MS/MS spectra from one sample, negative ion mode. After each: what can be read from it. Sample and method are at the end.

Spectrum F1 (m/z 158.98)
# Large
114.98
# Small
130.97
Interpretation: Likely inorganic or metal-containing ion. This scan alone may not settle the call. (p = 0.78). Retention 290 s. Energy setting: 35.

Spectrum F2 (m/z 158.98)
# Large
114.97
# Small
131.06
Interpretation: Likely inorganic or metal-containing ion. This scan alone may not settle the call. (p = 0.78). Retention 283 s. Energy setting: 35.

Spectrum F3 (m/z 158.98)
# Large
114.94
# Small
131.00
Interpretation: Likely inorganic or metal-containing ion. This scan alone may not settle the call. (p = 0.78). Retention 287 s. Energy setting: 35.

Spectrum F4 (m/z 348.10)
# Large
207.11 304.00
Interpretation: Tentative composition C16H18N3O4S-. This scan alone may not settle the call. Retention 282 s. Energy setting: 35.

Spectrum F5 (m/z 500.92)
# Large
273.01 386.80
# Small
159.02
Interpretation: Likely inorganic or metal-containing ion. This scan alone may not settle the call. (p = 0.78). Retention 289 s. Energy setting: 35.

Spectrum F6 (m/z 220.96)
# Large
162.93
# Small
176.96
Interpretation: Composition C8H5Cl2O3-; not identified further. What was isolated is the M+2 isotope of that ion. Retention 283 s. Energy setting: 35.

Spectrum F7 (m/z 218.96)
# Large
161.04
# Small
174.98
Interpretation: Composition C8H5Cl2O3-; not identified further. This scan alone may not settle the call. Retention 284 s. Energy setting: 35.

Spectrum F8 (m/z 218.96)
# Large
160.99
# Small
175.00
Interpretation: Tentative composition C8H5Cl2O3-. This scan alone may not settle the call. Retention 282 s. Energy setting: 35.

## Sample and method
Listed for the study as a whole: Jatropha curcas, blank sample
Acquired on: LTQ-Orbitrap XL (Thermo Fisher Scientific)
Sample: organism: Jatropha curcas; dev stage: stage 2; tissue: fruit; isolate: KDRI2022_SE15_JC0002
Data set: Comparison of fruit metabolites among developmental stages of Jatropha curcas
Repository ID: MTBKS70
